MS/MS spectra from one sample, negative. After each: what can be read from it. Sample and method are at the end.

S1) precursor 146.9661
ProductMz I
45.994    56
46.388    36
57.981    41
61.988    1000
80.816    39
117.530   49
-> Likely inorganic or metal-containing ion. This scan alone may not settle the call. Estimated probability 0.78. RT 961 s. Energy setting: 77.

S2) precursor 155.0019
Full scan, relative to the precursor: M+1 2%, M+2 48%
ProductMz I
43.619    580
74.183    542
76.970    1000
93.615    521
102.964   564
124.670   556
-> Best ion formula, uncertain: C3H7O5S-. This scan alone may not settle the call. RT 962 s. Energy setting: 77.

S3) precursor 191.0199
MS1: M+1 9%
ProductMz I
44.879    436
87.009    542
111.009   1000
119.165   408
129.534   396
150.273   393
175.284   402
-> The ion is C6H7O7-. This scan alone may not settle the call. Some main peaks are unassigned, so the spectrum may be mixed. RT 959 s. Energy setting: 77.

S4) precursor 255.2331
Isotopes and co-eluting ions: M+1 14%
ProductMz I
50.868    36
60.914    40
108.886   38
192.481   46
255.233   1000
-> The ion is C16H31O2-. This scan alone may not settle the call. RT 960 s. Energy setting: 77.

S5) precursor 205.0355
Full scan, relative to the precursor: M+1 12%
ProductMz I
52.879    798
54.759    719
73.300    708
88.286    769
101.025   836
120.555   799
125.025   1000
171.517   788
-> Ion C7H9O7-, likely [M-H]- of C7H10O7; structure open. Some main peaks are unassigned, so the spectrum may be mixed. RT 961 s. Energy setting: 77.

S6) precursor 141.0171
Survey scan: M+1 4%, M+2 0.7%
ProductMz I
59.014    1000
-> Best ion formula, uncertain: C4H6NaO4-. Another ion of the same compound would help confirm this. Estimated probability 0.89. RT 960 s. Energy setting: 77.
Fragment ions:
59.014 = C2H3O2- (C2H3NaO2 lost)

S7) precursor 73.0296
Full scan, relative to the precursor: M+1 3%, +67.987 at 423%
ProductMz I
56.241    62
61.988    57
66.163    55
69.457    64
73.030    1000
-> Best ion formula, uncertain: C3H5O2-. This scan alone may not settle the call. RT 962 s. Energy setting: 77.

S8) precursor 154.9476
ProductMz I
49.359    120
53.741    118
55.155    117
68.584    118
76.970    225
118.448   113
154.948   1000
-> Best ion formula, uncertain: C2H3O4S2-. This scan alone may not settle the call. The spectrum may be mixed. RT 959 s. Energy setting: 77.

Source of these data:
MS platform: Thermo Orbitrap Exploris 240
This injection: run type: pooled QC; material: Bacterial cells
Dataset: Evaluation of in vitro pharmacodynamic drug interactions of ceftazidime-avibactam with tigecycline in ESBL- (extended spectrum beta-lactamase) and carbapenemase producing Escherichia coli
